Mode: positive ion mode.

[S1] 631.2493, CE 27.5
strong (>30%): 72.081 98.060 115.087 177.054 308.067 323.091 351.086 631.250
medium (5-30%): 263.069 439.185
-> Small ions: 115.087 C5H11N2O+, 98.060 C5H8NO+, 72.081 C4H10N+.

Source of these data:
Organism listed for the study: Zea mays
Mass spectrometer: Q Exactive
Data set: Reference metabolome of Zea mays, several tissues, redundant spectra removed
